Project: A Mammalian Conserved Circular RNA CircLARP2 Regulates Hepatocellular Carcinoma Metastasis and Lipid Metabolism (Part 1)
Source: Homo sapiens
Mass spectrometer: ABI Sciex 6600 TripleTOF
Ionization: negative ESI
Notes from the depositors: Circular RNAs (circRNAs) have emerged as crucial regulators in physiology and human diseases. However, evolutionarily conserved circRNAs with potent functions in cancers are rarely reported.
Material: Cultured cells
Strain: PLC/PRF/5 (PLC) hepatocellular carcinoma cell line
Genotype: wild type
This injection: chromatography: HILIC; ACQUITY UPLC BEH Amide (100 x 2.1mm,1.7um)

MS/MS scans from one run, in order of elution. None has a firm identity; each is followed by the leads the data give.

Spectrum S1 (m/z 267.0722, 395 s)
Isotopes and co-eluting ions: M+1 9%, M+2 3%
57.0335	7	C3H5O-
85.0295	6	C4H5O2-
87.0077	100	C3H3O3-
129.0185	9	C5H5O4-
Best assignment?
[M-H]- of C9H16O9; best candidate, uncertain: deamino-beta-neuraminic acid, O=C(O)C1(O)CC(O)C(O)C(C(O)C(O)CO)O1.
Candidates for C9H16O9 [M-H]-, with the chance of each: deamino-beta-neuraminic acid, O=C(O)C1(O)CC(O)C(O)C(C(O)C(O)CO)O1 (0.63) | siaX, O=C(O)C(=O)CC(O)C(O)C(O)C(O)C(O)CO (0.18) | other (0.19)

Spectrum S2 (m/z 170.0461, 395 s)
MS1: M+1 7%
42.0014	33
74.0241	33	C2H4NO2-
128.0357	100	C5H6NO3-
What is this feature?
C7H8NO4-; most likely C7H9NO4 as [M-H]-. No structure assigned.
Candidates for C7H9NO4 [M-H]-, with the chance of each: 1-acetyl-5-oxopyrrolidine-2-carboxylic acid, CC(=O)N1C(=O)CCC1C(=O)O (0.25) | (3-methyl-2,5-dioxopyrrolidin-1-yl) acetate, CC(=O)ON1C(=O)CC(C)C1=O (0.06) | other (0.69)

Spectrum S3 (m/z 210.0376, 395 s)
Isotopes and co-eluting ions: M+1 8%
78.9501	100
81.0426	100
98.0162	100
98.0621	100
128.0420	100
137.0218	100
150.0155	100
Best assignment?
Composition C7H9NNaO5-; not identified further. Another ion of the same compound would help confirm this. Some main peaks are unassigned, so the spectrum may be mixed.

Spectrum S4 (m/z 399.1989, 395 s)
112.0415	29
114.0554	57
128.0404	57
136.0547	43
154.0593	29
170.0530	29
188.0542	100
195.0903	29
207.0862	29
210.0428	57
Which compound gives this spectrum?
Fragments with one fitting formula: 112.0415 C5H6NO2-. No confident formula. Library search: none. The spectrum may be mixed.

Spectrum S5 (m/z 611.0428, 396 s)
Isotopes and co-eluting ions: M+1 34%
78.9576	12	O3P-
111.0191	59	C4H3N2O2-
192.9862	24
210.9949	47
286.9933	35
305.0112	100
323.0344	24
384.9820	24
439.2000	24
499.0174	47
What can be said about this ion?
C18H21N4O16P2-; most likely C18H22N4O16P2 as [M-H]-. No structure assigned.
Candidates for C18H22N4O16P2 [M-H]-, with the chance of each: O=c1ccn(C2OC3COP(=O)(O)OC4C(COP(=O)(O)OC3C2O)OC(n2ccc(=O)[nH]c2=O)C4O)c(=O)[nH]1 (0.49) | O=c1ccn(C2OC3COP(=O)(O)OC4C(O)C(COP(=O)(O)OC3C2O)OC4n2ccc(=O)[nH]c2=O)c(=O)[nH]1 (0.14) | other (0.37)

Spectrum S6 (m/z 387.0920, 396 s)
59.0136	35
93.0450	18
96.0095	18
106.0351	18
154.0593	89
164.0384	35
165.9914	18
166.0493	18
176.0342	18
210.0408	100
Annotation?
Fragments with one fitting formula: 96.0095 C4H2NO2-, 59.0136 C2H3O2-. No confident formula. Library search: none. The spectrum may be mixed.

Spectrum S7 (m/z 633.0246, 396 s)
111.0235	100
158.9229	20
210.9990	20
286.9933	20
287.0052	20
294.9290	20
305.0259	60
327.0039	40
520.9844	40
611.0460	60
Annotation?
[M+Na-2H]- of C18H22N4O16P2; best candidate, uncertain: O=c1ccn(C2OC3COP(=O)(O)OC4C(COP(=O)(O)OC3C2O)OC(n2ccc(=O)[nH]c2=O)C4O)c(=O)[nH]1. Likely class: Pyrimidine nucleotides. Another ion of the same compound would help confirm this.

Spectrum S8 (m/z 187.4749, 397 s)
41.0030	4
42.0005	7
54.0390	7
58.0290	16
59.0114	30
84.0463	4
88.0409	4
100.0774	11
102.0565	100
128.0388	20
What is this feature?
No confident formula. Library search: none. The spectrum may be mixed.

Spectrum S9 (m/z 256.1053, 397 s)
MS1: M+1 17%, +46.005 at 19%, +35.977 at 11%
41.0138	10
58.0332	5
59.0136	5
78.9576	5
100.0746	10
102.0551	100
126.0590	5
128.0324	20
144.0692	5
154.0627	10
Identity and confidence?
Fragments with one fitting formula: 102.0551 C4H8NO2-, 59.0136 C2H3O2-. No confident formula. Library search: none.

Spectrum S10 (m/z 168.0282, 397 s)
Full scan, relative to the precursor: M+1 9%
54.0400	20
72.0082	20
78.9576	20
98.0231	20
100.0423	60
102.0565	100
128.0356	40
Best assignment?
Composition C5H7NNaO4-; not identified further. Another ion of the same compound would help confirm this. Some main peaks are unassigned, so the spectrum may be mixed.

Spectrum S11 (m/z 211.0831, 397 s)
42.0014	11
58.0311	11	C2H4NO-
67.0298	6	C3H3N2-
73.0445	17
78.9551	11
81.0476	11
88.0409	98	C3H6NO2-
93.0491	11
110.0735	100
154.0662	23
Identity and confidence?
C8H11N4O3-; most likely C8H12N4O3 as [M-H]-. No structure assigned. Likely class: Carboxylic acids and derivatives.

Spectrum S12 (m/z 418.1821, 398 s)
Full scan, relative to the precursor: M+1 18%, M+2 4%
54.0348	13	C3H4N-
59.0168	44
89.0259	17	C3H5O3-
100.0395	100	C4H6NO2-
101.0243	21	C4H5O3-
119.0351	27	C4H7O4-
168.0287	21	C7H6NO4-
179.0823	21	C9H11N2O2-
197.0953	99
418.1874	17	C17H28N3O9- precursor
Best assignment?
C17H28N3O9-; most likely C17H29N3O9 as [M-H]-. No structure assigned.
Candidates for C17H29N3O9 [M-H]-, with the chance of each: CC(=O)NC1C(OC(C)C(N)C(=O)N2CCCC2C(=O)O)OC(CO)C(O)C1O (in silico) (0.11) | CC(=O)NC1C(OC(C)C(NC(=O)C2CCCN2)C(=O)O)OC(CO)C(O)C1O (in silico) (0.07) | other (0.82)

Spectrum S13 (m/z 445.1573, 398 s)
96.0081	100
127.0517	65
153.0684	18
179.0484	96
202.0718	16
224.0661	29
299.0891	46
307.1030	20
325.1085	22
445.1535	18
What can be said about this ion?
Likely metal adduct ion.

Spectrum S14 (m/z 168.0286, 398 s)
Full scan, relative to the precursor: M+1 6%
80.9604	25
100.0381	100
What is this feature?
Likely glutamic acid, NC(CCC(=O)O)C(=O)O (C5H9NO4, [M+Na-2H]-). Likely class: Carboxylic acids and derivatives. Another ion of the same compound would help confirm this.

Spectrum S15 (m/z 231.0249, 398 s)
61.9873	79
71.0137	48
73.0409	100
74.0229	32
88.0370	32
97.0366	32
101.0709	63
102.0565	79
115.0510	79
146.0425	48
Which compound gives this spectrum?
Fragments with one fitting formula: 73.0409 C2H5N2O-, 71.0137 C3H3O2-. No confident formula. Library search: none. The spectrum may be mixed.

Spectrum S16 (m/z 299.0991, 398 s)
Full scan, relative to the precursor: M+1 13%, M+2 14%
59.0136	33	C2H3O2-
78.9588	33
97.0379	33
101.0709	67	C4H9N2O-
109.0396	67	C5H5N2O-
115.0450	33
120.9824	67
127.0502	33	C5H7N2O2-
128.0341	67
153.0302	100	C6H5N2O3-
What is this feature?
Tentative composition C11H15N4O6-. A better scan would help confirm this.
Candidates for C11H16N4O6 [M-H]-, with the chance of each: NC(=O)CC(NC(=O)C1CCC(=O)N1)C(=O)NCC(=O)O (0.15) | NC(=O)CCC(NC(=O)NC1CCC(=O)NC1=O)C(=O)O (0.05) | other (0.80)

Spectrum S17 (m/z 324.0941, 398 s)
56.0499	8	C3H6N-
87.0077	64	C3H3O3-
102.0579	27
114.0554	24	C5H8NO2-
116.0342	100	C4H6NO3-
128.0388	26
146.0476	88
154.0627	8
168.0324	40
186.0402	13	C7H8NO5-
Which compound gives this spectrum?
Tentative composition C11H18NO10-.
Candidates for C11H19NO10 [M-H]-, with the chance of each: O=C(O)CCC(NCC(O)C(O)C(O)C(O)C(=O)O)C(=O)O (0.19) | N-Glycolylneuraminic acid, O=C(CO)NC1C(O)CC(O)(C(=O)O)OC1C(O)C(O)CO (0.10) | O=C(O)CCC(NC(=O)C(O)C(O)C(O)C(O)CO)C(=O)O (0.04) | other (0.67)

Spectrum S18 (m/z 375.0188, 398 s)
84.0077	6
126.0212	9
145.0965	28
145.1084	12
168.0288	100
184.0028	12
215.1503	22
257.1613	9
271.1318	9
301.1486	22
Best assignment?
Fragments with one fitting formula: 84.0077 C3H2NO2-. No confident formula. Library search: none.

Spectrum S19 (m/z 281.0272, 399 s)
64.9536	31	HS2-
74.0072	100	C2H4NS-
84.0489	16
86.0262	47	C3H4NO2-
98.0246	16	C4H4NO2-
115.0872	16	C5H11N2O-
116.0176	23	C4H6NOS-
120.0184	16
128.0325	23
162.0236	23	C5H8NO3S-
Which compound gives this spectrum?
[M-H]- of C8H14N2O5S2; best candidate, uncertain: n-monoacetylcystine, CC(=O)NC(CSSCC(N)C(=O)O)C(=O)O. Likely class: Carboxylic acids and derivatives.
Candidates for C8H14N2O5S2 [M-H]-, with the chance of each: n-monoacetylcystine, CC(=O)NC(CSSCC(N)C(=O)O)C(=O)O (0.61) | CC(=O)OC(=O)C(N)CSSCC(N)C(=O)O (0.04) | CC(=O)C(SSCC(N)C(=O)O)C(N)C(=O)O (0.04) | other (0.31)

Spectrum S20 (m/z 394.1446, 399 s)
59.0136	30	C2H3O2-
89.0246	30	C3H5O3-
99.0554	30	C4H7N2O-
100.0409	57	C4H6NO2-
119.0367	22
143.0457	100	C5H7N2O3-
168.0306	50	C7H6NO4-
173.0565	68	C6H9N2O4-
364.1315	22
394.1422	37	C14H24N3O10- precursor
Annotation?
C14H24N3O10-; most likely C14H25N3O10 as [M-H]-. No structure assigned.
Candidates for C14H25N3O10 [M-H]-, with the chance of each: CC(=O)NC1C(OCC(N)C(=O)NC(CO)C(=O)O)OC(CO)C(O)C1O (in silico) (0.19) | other (0.81)

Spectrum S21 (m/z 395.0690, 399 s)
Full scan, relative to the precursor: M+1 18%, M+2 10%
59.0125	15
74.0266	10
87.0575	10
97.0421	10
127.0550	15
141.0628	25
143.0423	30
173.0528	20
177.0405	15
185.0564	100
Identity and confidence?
Fragments with one fitting formula: 97.0421 C4H5N2O-, 87.0575 C3H7N2O-, 59.0125 C2H3O2-. No confident formula. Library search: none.

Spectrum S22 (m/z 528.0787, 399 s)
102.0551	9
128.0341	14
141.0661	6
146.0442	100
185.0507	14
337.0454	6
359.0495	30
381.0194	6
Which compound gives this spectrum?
Fragments with one fitting formula: 102.0551 C4H8NO2-. No confident formula. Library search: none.

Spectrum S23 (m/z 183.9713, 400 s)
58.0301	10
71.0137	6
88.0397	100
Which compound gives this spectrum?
No confident formula. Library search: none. The spectrum may be mixed.

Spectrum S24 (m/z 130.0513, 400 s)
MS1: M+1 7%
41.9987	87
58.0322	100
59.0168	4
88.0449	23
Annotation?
Tentative composition C5H8NO3-. Another ion of the same compound would help confirm this. Some main peaks are unassigned, so the spectrum may be mixed.

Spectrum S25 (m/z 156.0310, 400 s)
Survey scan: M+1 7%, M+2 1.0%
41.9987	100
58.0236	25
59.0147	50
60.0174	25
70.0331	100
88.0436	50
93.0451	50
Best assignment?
Tentative composition C6H6NO4-. Some main peaks are unassigned, so the spectrum may be mixed.

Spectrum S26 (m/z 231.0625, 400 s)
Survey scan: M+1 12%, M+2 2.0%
41.9987	15	CNO-
71.0149	34	C3H3O2-
73.0409	100	C2H5N2O-
74.0241	12	C2H4NO2-
88.0410	83	C3H6NO2-
97.0380	28
101.0709	40	C4H9N2O-
115.0028	16	C4H3O4-
115.0510	74	C4H7N2O2-
132.0253	9
What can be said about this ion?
[M-H]- of C8H12N2O6; probably 2-[(2-acetamidoacetyl)amino]butanedioic acid, CC(=O)NCC(=O)NC(CC(=O)O)C(=O)O or a near isomer. Likely class: Carboxylic acids and derivatives.
Candidates for C8H12N2O6 [M-H]-, with the chance of each: 2-[(2-acetamidoacetyl)amino]butanedioic acid, CC(=O)NCC(=O)NC(CC(=O)O)C(=O)O (0.74) | other (0.26)

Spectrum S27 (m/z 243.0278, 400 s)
73.0409	25
78.9589	100	O3P-
88.0423	38
96.9729	11
97.0407	11
101.0738	26
115.0043	14	C4H3O4-
115.0525	33
132.0317	8
171.0053	23	C3H8O6P-
Best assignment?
C6H12O8P-; most likely C6H13O8P as [M-H]-. No structure assigned.
Candidates for C6H13O8P [M-H]-, with the chance of each: Rhamnulose 1-phosphate, CC(O)C(O)C(O)C(=O)COP(=O)(O)O (0.28) | O=CCC(O)C(O)C(O)COP(=O)(O)O (0.04) | other (0.68)

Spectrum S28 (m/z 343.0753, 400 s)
58.0301	5	C2H4NO-
88.0397	33	C3H6NO2-
114.0209	22	C4H4NO3-
115.0028	11
130.0533	27
146.0493	5
156.0276	13	C4H7NNaO4-
174.0432	100
What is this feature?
C11H16N2NaO9-; most likely C10H16N2O7 as [M-H+HCOONa]-. No structure assigned. Another ion of the same compound would help confirm this.

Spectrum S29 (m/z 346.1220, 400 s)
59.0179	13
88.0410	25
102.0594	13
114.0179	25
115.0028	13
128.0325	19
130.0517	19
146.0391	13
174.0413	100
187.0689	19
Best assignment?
Fragments with one fitting formula: 115.0028 C4H3O4-, 88.0410 C3H6NO2-. No confident formula. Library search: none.

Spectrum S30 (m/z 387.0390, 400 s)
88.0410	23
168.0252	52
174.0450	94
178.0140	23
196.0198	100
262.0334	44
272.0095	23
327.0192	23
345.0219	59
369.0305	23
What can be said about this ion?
Mass differences fit H2O to 369.0305, C2H4O2 to 327.0192. Fragments with one fitting formula: 88.0410 C3H6NO2-. No confident formula. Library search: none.

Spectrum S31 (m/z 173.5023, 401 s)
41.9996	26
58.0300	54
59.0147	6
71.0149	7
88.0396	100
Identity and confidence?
No confident formula. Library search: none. The spectrum may be mixed.

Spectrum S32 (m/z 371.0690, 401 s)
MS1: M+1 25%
58.0290	6	C2H4NO-
59.0157	7
71.0101	6	CH2F3-
88.0396	37	C3H6NO2-
114.0209	20
114.0569	7	C5H8NO2-
115.0057	7	CH4FO5-
130.0500	45
156.0240	6
174.0394	100
Annotation?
C12H14F3N2O8-; most likely C10H14N2O6 as [M+CF3COO]-. No structure assigned. Another ion of the same compound would help confirm this.

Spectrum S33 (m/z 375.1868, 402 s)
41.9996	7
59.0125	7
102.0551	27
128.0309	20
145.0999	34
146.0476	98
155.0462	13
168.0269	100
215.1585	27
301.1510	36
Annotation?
Fragments with one fitting formula: 102.0551 C4H8NO2-, 59.0125 C2H3O2-. No confident formula. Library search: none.

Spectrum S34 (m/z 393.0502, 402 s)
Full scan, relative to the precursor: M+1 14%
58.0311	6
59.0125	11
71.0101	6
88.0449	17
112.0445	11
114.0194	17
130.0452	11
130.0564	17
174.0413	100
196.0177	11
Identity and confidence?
Fragments with one fitting formula: 114.0194 C4H4NO3-, 59.0125 C2H3O2-, 58.0311 C2H4NO-. No confident formula. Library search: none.
